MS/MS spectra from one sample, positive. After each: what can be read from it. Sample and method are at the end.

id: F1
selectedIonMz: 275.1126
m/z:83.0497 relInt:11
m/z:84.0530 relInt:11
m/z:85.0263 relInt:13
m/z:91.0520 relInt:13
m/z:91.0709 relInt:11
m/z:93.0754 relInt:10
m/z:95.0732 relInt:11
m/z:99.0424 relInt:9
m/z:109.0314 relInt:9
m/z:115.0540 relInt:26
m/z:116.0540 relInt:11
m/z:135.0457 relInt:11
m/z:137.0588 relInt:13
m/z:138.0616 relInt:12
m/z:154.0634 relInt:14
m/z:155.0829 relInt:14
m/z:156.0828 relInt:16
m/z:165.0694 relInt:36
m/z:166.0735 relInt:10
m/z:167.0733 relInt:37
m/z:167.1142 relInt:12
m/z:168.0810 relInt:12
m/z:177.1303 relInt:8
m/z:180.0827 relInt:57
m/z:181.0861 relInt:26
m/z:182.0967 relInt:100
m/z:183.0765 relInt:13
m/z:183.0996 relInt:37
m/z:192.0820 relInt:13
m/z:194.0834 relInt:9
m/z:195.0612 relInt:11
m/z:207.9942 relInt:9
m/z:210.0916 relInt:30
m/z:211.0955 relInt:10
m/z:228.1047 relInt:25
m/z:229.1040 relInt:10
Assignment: Best ion formula, uncertain: C12H19O7+. Another ion of the same compound would help confirm this. Some main peaks are unassigned, so the spectrum may be mixed. RT 351 s.

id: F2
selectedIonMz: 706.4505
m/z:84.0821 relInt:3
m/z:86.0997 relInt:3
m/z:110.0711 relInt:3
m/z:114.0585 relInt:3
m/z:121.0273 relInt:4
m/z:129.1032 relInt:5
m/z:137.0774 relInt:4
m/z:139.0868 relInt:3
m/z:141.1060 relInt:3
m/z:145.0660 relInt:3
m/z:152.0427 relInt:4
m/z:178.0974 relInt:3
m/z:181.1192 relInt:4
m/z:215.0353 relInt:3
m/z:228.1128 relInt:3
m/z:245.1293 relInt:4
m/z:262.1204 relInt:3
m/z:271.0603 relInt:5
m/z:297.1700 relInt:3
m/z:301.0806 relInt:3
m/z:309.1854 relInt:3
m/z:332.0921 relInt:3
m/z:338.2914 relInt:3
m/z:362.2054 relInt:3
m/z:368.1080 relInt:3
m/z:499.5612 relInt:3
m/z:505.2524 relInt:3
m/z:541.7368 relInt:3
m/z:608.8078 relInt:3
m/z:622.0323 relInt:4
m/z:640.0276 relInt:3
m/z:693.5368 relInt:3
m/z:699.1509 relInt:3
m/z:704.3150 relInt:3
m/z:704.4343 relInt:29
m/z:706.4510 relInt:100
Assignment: Best ion formula, uncertain: C39H64NO10+. This scan alone may not settle the call. RT 353 s.

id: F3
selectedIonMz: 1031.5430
m/z:97.0472 relInt:19
m/z:109.0680 relInt:27
m/z:109.0978 relInt:21
m/z:117.0637 relInt:19
m/z:127.0376 relInt:20 ion:C6H7O3+
m/z:129.0552 relInt:69 ion:C6H9O3+
m/z:139.1102 relInt:18
m/z:145.1032 relInt:24
m/z:147.0642 relInt:58 ion:C6H11O4+
m/z:157.1009 relInt:19 ion:C12H13+
m/z:167.1096 relInt:29
m/z:169.1224 relInt:18 ion:C10H17O2+
m/z:239.0883 relInt:27
m/z:253.1975 relInt:75
m/z:257.1070 relInt:19
m/z:271.2057 relInt:33 ion:C19H27O+
m/z:273.0966 relInt:22 ion:C12H17O7+
m/z:275.1131 relInt:23 ion:C12H19O7+
m/z:293.1239 relInt:32 ion:C12H21O8+
m/z:309.1073 relInt:30
m/z:371.2427 relInt:18 ion:C20H35O6+
m/z:379.3008 relInt:28 ion:C27H39O+
m/z:397.3072 relInt:18 ion:C27H41O2+
m/z:398.2109 relInt:19
m/z:398.3194 relInt:18 ion:C27H42O2+•
m/z:415.3204 relInt:56 ion:C27H43O3+
m/z:433.1122 relInt:18 ion:C21H21O10+
m/z:579.3348 relInt:18 ion:C28H51O12+
m/z:723.4289 relInt:19 ion:C39H63O12+
m/z:867.4710 relInt:20
m/z:869.4893 relInt:100 ion:C45H73O16+
m/z:870.4901 relInt:55 ion:C45H74O16+•
m/z:871.4871 relInt:22
m/z:925.3724 relInt:22
m/z:965.0111 relInt:18
m/z:1031.5437 relInt:53 ion:C51H83O21+ (precursor)
Assignment: Ion formula C51H83O21+; adduct and structure open. Class: Steroids and steroid derivatives. Confidence 1.00. RT 355 s.
Possible structures (probability): Protodioscin, CC(CCC1(O)OC2CC3C4CC=C5CC(OC6OC(CO)C(OC7OC(C)C(O)C(O)C7O)C(O)C6OC6OC(C)C(O)C(O)C6O)CCC5(C)C4CCC3(C)C2C1C)COC1OC(CO)C(O)C(O)C1O as [M+H-H2O]+: 25%; Pseudoprotodioscin, CC1=C(CCC(C)COC2OC(CO)C(O)C(O)C2O)OC2CC3C4CC=C5CC(OC6OC(CO)C(OC7OC(C)C(O)C(O)C7O)C(O)C6OC6OC(C)C(O)C(O)C6O)CCC5(C)C4CCC3(C)C12 as [M+H]+: 9%; Balanitin 5, CC1CCC2(OC1)OC1CC3C4CC=C5CC(OC6OC(CO)C(OC7OC(CO)C(O)C(OC8OC(C)C(O)C(O)C8O)C7O)C(O)C6OC6OC(C)C(O)C(O)C6O)CCC5(C)C4CCC3(C)C1C2C as [M+H]+: 8%; CC1CCC2(OC1)OC1CC3C4CC=C5CC(OC6OC(CO)C(OC7OC(CO)C(OC8OC(C)C(O)C(O)C8O)C(O)C7O)C(O)C6OC6OC(C)C(O)C(O)C6O)CCC5(C)C4CCC3(C)C1C2C as [M+H]+: 5%; CC(CCC1(O)OC2CC3C4CC=C5CC(OC6OC(CO)C(O)C(OC7OC(C)C(O)C(O)C7O)C6OC6OC(C)C(O)C(O)C6O)CCC5(C)C4CCC3(C)C2C1C)COC1OC(CO)C(O)C(O)C1O as [M+H-H2O]+: 5%; something else: 48%

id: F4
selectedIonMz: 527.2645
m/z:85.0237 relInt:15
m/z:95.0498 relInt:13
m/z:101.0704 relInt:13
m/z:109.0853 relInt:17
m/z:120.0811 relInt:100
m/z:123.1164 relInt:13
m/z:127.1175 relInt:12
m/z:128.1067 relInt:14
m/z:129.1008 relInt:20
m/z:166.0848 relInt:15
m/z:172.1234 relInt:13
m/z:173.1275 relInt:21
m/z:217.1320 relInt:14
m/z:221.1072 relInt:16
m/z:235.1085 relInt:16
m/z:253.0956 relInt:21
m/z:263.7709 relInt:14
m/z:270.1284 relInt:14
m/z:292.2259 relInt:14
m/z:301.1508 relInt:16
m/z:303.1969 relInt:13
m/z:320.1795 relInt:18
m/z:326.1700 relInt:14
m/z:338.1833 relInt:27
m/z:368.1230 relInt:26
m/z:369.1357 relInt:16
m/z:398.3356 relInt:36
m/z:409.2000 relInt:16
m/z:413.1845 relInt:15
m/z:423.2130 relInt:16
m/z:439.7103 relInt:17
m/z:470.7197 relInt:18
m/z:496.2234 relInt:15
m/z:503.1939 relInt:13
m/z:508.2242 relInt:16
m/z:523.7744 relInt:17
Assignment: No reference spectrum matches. No formula scored well. Losses from the precursor: CH5N to 496.2234. Fragments with one fitting formula: 123.1164 C9H15+, 120.0811 C8H10N+, 101.0704 C4H9N2O+, 95.0498 C6H7O+. Commonly read as 120.0811 (phenylalanine immonium), though other structures fit. RT 357 s.

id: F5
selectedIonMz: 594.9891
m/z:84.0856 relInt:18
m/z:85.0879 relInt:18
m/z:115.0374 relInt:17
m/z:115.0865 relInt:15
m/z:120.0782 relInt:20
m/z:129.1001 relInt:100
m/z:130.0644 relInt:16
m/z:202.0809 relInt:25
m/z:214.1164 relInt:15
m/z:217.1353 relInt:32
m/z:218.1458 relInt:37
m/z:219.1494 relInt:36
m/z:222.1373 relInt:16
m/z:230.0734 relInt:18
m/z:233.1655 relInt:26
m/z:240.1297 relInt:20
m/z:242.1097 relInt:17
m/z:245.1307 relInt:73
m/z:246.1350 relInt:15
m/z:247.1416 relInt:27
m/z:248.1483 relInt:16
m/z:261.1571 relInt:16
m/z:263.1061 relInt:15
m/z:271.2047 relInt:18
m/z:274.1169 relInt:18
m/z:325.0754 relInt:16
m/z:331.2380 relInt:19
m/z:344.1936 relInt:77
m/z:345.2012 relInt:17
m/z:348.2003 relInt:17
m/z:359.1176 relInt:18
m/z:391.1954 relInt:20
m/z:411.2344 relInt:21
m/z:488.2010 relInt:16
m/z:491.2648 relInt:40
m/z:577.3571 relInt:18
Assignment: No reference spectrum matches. No formula scored well. Fragments with one fitting formula: 130.0644 C9H8N+, 115.0865 C5H11N2O+. Commonly read as 130.0644 (indole methylene), though other structures fit. RT 357 s.

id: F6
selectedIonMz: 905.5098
m/z:91.0399 relInt:5 ion:C3H7O3+
m/z:99.0891 relInt:6
m/z:109.0326 relInt:5
m/z:113.1012 relInt:6
m/z:122.0641 relInt:5
m/z:127.0385 relInt:10 ion:C6H7O3+
m/z:133.0991 relInt:5
m/z:145.0482 relInt:13 ion:C6H9O4+
m/z:147.0442 relInt:10 ion:C9H7O2+
m/z:149.1342 relInt:5
m/z:159.1148 relInt:8
m/z:163.0615 relInt:19
m/z:185.1282 relInt:5
m/z:195.1734 relInt:6 ion:C13H23O+
m/z:201.1572 relInt:10
m/z:213.1650 relInt:10
m/z:241.1941 relInt:6 ion:C18H25+
m/z:253.1891 relInt:10
m/z:255.2091 relInt:35 ion:C19H27+
m/z:257.2288 relInt:5
m/z:271.0638 relInt:7 ion:C8H15O10+
m/z:279.1335 relInt:5
m/z:289.0927 relInt:5 ion:C12H17O8+
m/z:325.1107 relInt:6 ion:C12H21O10+
m/z:365.3165 relInt:11
m/z:379.1661 relInt:5 ion:C27H23O2+
m/z:383.3308 relInt:100 ion:C27H43O+
m/z:384.3354 relInt:31
m/z:385.3314 relInt:6 ion:C23H45O4+
m/z:401.3413 relInt:23 ion:C27H45O2+
m/z:402.3368 relInt:7
m/z:491.3496 relInt:5 ion:C33H47O3+
m/z:527.3764 relInt:7 ion:C26H55O10+
m/z:545.3817 relInt:15 ion:C33H53O6+
m/z:546.3912 relInt:8
m/z:743.2678 relInt:6
Assignment: C45H77O18+; most likely C45H76O18 as [M+H]+. No structure assigned. Class: Steroids and steroid derivatives. Confidence 0.84. RT 358 s.
Possible structures for C45H76O18 [M+H]+ (probability): CC(C)C(CCC(C)C1C(O)CC2C3CC=C4CC(OC5OC(COC6OC(CO)C(O)C(O)C6O)C(O)C(O)C5O)CCC4(C)C3CCC21C)OC1OC(CO)C(O)C(O)C1O: 12%; CC(CCC(O)C(C)C1CCC2C3CC=C4CC(OC5OC(CO)C(O)C(O)C5OC5OC(CO)C(O)C(O)C5O)CCC4(C)C3CCC12C)COC1OC(CO)C(O)C(O)C1O (in silico): 9%; CC(CCC1OC2CC3C4CCC5CC(OC6OC(CO)C(O)C(O)C6OC6OC(CO)C(O)C(O)C6O)CCC5(C)C4CCC3(C)C2C1C)COC1C(CO)OC(O)C(O)C1O: 8%; something else: 71%

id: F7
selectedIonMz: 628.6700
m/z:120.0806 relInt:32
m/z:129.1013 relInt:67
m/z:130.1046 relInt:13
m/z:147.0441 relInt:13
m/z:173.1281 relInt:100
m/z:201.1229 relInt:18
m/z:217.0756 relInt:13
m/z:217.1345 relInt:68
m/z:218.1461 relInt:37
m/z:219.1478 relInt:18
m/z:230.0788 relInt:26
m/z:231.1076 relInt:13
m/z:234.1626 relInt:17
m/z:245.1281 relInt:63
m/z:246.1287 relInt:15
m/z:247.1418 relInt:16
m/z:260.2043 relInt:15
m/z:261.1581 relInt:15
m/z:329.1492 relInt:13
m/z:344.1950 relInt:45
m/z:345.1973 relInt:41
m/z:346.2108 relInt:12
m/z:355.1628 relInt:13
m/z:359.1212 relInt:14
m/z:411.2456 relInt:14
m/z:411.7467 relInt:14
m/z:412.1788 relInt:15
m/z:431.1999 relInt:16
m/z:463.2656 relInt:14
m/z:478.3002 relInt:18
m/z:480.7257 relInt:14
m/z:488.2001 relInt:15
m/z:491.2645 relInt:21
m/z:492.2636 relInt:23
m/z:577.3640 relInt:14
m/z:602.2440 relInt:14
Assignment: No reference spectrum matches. No formula scored well. Fragments with one fitting formula: 120.0806 C8H10N+. Commonly read as 120.0806 (phenylalanine immonium), though other structures fit. RT 360 s.

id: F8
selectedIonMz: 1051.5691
m/z:83.0491 relInt:7 ion:C5H7O+
m/z:85.0287 relInt:6 ion:C4H5O2+
m/z:109.0314 relInt:6
m/z:109.0604 relInt:6
m/z:111.0462 relInt:6
m/z:113.0930 relInt:8
m/z:115.0460 relInt:6
m/z:125.0990 relInt:6
m/z:127.0503 relInt:7
m/z:129.0525 relInt:11
m/z:138.0522 relInt:6
m/z:145.0457 relInt:13
m/z:147.0652 relInt:13 ion:C6H11O4+
m/z:163.0598 relInt:11 ion:C6H11O5+
m/z:189.1593 relInt:7
m/z:209.1333 relInt:7 ion:C16H17+
m/z:214.1663 relInt:7
m/z:255.0791 relInt:9 ion:C19H11O+
m/z:255.2105 relInt:11 ion:C19H27+
m/z:256.2093 relInt:7
m/z:257.2253 relInt:9 ion:C19H29+
m/z:271.2038 relInt:7 ion:C19H27O+
m/z:273.0993 relInt:7
m/z:309.1185 relInt:16 ion:C12H21O9+
m/z:365.3076 relInt:10
m/z:383.3289 relInt:100 ion:C27H43O+
m/z:384.3353 relInt:35 ion:C27H44O+•
m/z:385.3380 relInt:6
m/z:401.3402 relInt:54 ion:C27H45O2+
m/z:402.3430 relInt:14
m/z:473.3392 relInt:7 ion:C33H45O2+
m/z:529.3896 relInt:9
m/z:545.3792 relInt:8
m/z:546.3917 relInt:10
m/z:811.9037 relInt:6
m/z:923.7341 relInt:7
Assignment: C51H87O22+; most likely C51H86O22 as [M+H]+. No structure assigned. Class: Steroids and steroid derivatives. Confidence 0.87. RT 364 s.

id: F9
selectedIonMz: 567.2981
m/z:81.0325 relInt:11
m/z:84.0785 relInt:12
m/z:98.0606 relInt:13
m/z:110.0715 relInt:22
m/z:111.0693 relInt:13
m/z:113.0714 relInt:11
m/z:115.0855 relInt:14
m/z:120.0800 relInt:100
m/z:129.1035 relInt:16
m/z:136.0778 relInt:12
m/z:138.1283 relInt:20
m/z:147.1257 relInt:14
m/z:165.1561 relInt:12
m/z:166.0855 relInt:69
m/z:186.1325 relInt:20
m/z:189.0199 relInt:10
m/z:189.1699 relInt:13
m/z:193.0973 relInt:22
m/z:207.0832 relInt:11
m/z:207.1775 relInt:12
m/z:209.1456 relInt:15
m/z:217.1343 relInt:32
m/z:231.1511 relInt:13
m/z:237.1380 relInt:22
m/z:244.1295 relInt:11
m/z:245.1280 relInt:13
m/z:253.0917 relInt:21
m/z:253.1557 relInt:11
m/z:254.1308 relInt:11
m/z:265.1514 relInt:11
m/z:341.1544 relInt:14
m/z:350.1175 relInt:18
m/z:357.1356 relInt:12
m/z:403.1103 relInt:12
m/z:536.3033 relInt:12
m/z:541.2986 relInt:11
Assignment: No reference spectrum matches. No formula scored well. Fragments with one fitting formula: 138.1283 C9H16N+, 120.0800 C8H10N+, 115.0855 C5H11N2O+, 113.0714 C5H9N2O+, 98.0606 C5H8NO+. Commonly read as 120.0800 (phenylalanine immonium), though other structures fit. RT 365 s.

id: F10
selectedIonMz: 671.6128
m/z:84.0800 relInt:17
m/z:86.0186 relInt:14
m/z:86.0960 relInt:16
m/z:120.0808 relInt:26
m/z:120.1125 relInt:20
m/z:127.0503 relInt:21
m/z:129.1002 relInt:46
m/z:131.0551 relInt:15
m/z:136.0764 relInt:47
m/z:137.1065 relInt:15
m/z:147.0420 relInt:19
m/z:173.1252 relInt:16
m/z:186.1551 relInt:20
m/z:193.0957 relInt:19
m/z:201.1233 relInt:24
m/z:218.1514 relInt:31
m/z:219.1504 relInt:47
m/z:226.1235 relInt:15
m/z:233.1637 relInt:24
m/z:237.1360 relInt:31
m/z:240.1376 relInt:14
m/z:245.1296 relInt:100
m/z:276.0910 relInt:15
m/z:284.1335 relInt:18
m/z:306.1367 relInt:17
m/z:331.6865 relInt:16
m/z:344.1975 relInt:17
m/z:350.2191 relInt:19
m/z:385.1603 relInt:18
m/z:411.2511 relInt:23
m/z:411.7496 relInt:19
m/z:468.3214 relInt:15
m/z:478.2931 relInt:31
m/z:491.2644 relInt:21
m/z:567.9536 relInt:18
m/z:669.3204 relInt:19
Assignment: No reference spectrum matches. No formula scored well. Fragments with one fitting formula: 136.0764 C8H10NO+, 120.1125 C4H14N3O+, 120.0808 C8H10N+, 86.0960 C5H12N+, 84.0800 C5H10N+. Commonly read as 136.0764 (tyrosine immonium), 120.0808 (phenylalanine immonium), 86.0960 (leucine or isoleucine immonium), though other structures fit. RT 368 s.

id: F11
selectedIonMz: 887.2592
m/z:86.0974 relInt:5
m/z:116.0728 relInt:6
m/z:120.0776 relInt:8
m/z:136.0773 relInt:5
m/z:138.0592 relInt:5
m/z:147.0450 relInt:5 ion:C9H7O2+
m/z:165.1894 relInt:6
m/z:172.0792 relInt:4
m/z:187.1481 relInt:7 ion:C14H19+
m/z:188.1517 relInt:4
m/z:201.1012 relInt:4
m/z:201.1236 relInt:4
m/z:211.1952 relInt:4
m/z:213.0863 relInt:5
m/z:221.0937 relInt:6
m/z:271.0601 relInt:100 ion:C15H11O5+
m/z:272.0639 relInt:19
m/z:424.4724 relInt:4
m/z:433.1076 relInt:16 ion:C28H17O5+
m/z:434.1237 relInt:7
m/z:472.2452 relInt:4
m/z:550.3323 relInt:5
m/z:581.3517 relInt:5
m/z:609.2375 relInt:6
m/z:642.3740 relInt:4
m/z:684.6014 relInt:4
m/z:725.2089 relInt:17 ion:C36H37O16+
m/z:726.2195 relInt:15
m/z:731.7023 relInt:5
m/z:827.3246 relInt:6
m/z:857.1354 relInt:4
m/z:868.6338 relInt:6
m/z:870.3575 relInt:4
m/z:884.4792 relInt:4
m/z:885.5032 relInt:7
m/z:887.2704 relInt:11
Assignment: Ion formula C42H47O21+; adduct and structure open. Confidence 0.99. RT 368 s.
Possible structures for C42H47O21 [M]+ (probability): Pelargonidin 3-(4'''-p-coumarylrutinoside)-5-glucoside, CC1OC(OCC2OC(Oc3cc4c(OC5OC(CO)C(O)C(O)C5O)cc(O)cc4[o+]c3-c3ccc(O)cc3)C(O)C(O)C2O)C(O)C(O)C1OC(=O)C=Cc1ccc(O)cc1: 30%; CC1OC(OCC2OC(Oc3cc4c(OC5OC(O)C(O)C(O)C5CO)cc(O)cc4[o+]c3-c3ccc(O)cc3)C(O)C(O)C2O)C(O)C(O)C1OC(=O)C=Cc1ccc(O)cc1: 13%; something else: 57%

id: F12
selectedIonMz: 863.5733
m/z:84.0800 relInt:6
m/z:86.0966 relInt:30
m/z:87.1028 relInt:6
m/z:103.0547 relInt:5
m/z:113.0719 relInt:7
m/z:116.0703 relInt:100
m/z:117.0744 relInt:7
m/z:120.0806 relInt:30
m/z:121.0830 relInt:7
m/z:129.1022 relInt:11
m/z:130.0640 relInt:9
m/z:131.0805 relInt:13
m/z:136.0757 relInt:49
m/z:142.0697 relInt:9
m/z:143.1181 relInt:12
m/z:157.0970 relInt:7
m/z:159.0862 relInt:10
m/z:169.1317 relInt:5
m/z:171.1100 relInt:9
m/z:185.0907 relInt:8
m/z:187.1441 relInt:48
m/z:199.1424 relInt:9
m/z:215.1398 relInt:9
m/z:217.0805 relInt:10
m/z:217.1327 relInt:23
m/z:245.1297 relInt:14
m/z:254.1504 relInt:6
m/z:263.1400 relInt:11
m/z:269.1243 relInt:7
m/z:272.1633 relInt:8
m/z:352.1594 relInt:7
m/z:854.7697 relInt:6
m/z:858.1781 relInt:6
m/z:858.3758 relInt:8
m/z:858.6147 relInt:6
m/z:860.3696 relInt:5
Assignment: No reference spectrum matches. No formula scored well. Fragments with one fitting formula: 143.1181 C7H15N2O+, 131.0805 C5H11N2O2+, 120.0806 C8H10N+, 116.0703 C5H10NO2+, 113.0719 C5H9N2O+, 103.0547 C8H7+, 86.0966 C5H12N+, 84.0800 C5H10N+. Commonly read as 120.0806 (phenylalanine immonium), 86.0966 (leucine or isoleucine immonium), though other structures fit. RT 369 s.

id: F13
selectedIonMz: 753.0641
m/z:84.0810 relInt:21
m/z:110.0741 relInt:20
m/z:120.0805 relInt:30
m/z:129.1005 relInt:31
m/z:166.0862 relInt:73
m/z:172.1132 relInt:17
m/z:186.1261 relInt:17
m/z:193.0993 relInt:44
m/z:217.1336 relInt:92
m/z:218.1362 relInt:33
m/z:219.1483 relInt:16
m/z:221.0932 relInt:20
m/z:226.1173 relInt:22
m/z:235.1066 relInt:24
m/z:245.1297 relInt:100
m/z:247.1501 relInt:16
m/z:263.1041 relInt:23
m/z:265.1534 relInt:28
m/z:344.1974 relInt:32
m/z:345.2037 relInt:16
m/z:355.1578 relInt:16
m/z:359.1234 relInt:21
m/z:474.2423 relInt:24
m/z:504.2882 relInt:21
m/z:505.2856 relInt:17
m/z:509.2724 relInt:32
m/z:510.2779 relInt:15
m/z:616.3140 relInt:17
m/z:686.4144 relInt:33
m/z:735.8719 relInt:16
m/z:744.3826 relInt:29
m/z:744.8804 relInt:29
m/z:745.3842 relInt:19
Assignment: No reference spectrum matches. No formula scored well. Fragments with one fitting formula: 120.0805 C8H10N+, 84.0810 C5H10N+. Commonly read as 120.0805 (phenylalanine immonium), 84.0810 (lysine or pipecolate immonium), though other structures fit. RT 371 s.

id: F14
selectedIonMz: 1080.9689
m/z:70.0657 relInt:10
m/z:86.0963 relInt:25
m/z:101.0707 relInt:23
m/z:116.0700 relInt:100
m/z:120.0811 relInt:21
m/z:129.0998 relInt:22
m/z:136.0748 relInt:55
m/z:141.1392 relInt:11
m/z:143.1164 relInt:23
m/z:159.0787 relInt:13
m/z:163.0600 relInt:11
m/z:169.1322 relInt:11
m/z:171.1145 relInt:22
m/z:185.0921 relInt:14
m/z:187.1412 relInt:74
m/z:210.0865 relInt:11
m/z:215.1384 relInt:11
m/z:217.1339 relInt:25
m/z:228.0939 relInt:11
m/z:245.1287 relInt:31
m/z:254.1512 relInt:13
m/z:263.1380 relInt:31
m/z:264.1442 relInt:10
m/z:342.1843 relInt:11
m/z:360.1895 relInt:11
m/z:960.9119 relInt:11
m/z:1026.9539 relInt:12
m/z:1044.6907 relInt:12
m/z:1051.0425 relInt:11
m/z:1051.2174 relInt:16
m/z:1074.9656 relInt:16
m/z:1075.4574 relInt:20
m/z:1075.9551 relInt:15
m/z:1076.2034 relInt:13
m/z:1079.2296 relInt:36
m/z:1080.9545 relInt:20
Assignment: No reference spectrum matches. No formula scored well. Fragments with one fitting formula: 141.1392 C8H17N2+, 120.0811 C8H10N+, 116.0700 C5H10NO2+, 101.0707 C4H9N2O+, 86.0963 C5H12N+, 70.0657 C4H8N+. Commonly read as 120.0811 (phenylalanine immonium), 86.0963 (leucine or isoleucine immonium), though other structures fit. RT 372 s.

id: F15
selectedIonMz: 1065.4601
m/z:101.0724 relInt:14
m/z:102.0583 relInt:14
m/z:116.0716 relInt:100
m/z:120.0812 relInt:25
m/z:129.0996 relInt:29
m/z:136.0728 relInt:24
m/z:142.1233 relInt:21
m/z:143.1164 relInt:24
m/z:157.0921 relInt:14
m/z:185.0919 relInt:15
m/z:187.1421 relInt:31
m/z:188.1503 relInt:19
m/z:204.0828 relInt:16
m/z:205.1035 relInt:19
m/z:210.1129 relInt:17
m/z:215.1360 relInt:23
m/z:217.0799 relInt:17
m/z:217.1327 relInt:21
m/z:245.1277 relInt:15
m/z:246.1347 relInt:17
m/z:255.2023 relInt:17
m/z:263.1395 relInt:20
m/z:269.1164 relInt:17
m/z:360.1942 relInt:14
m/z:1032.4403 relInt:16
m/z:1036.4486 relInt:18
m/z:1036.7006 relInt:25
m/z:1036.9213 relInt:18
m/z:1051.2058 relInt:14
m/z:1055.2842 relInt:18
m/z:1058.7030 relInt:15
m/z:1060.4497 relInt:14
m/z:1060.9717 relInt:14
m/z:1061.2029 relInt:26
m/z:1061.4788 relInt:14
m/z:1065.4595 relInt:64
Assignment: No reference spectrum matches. No formula scored well. Fragments with one fitting formula: 142.1233 C8H16NO+, 120.0812 C8H10N+, 116.0716 C5H10NO2+. Commonly read as 120.0812 (phenylalanine immonium), though other structures fit. RT 376 s.

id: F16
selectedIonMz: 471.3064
m/z:79.0544 relInt:4 ion:C6H7+
m/z:84.0785 relInt:5
m/z:100.0754 relInt:5 ion:C5H10NO+
m/z:110.0991 relInt:6
m/z:114.0583 relInt:5
m/z:122.1086 relInt:4
m/z:123.1158 relInt:53 ion:C9H15+
m/z:124.1181 relInt:6
m/z:125.0957 relInt:8 ion:C8H13O+
m/z:139.1130 relInt:8
m/z:140.1232 relInt:6
m/z:145.0498 relInt:14 ion:C6H9O4+
m/z:146.0544 relInt:6
m/z:157.1122 relInt:5
m/z:162.0764 relInt:22 ion:C6H12NO4+
m/z:184.1709 relInt:11
m/z:202.1069 relInt:72 ion:C9H16NO4+
m/z:203.1111 relInt:12
m/z:211.0883 relInt:4
m/z:214.0917 relInt:5 ion:C6H16NO7+
m/z:284.1886 relInt:16
m/z:302.1951 relInt:21 ion:C15H28NO5+
m/z:303.2029 relInt:5
m/z:324.2150 relInt:69 ion:C18H30NO4+
m/z:325.2190 relInt:12
m/z:331.1863 relInt:43 ion:C15H27N2O6+
m/z:332.1815 relInt:10
m/z:371.2178 relInt:100 ion:C18H31N2O6+
m/z:372.2206 relInt:15
m/z:373.2247 relInt:8
m/z:397.2379 relInt:4
m/z:406.3064 relInt:5
m/z:415.2459 relInt:5 ion:C20H35N2O7+ (loss of C4H8)
m/z:424.3040 relInt:8
m/z:425.3098 relInt:5
m/z:471.3052 relInt:85 ion:C24H43N2O7+ (precursor)
Assignment: Best ion formula, uncertain: C24H43N2O7+. Confidence 0.78. RT 382 s.

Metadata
Organism: Solanum tuberosum
Mass spectrometer: maXis Impact
Study design: Metabolites of potato tubers were profiled by C18 LC-MS/MS in positive mode. Six potato types with white, red or purple flesh were compared after six processing methods (raw, baked, fried, chipped, microwaved, steamed), with three replicates each.
Sample metadata: method: C18 reversed-phase, positive polarity, maXis Impact; flesh color: Red; treatment: Fries; strain: Mountain Rose; material: potato tuber
Study: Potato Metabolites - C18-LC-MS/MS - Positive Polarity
Keywords: Potato metabolites
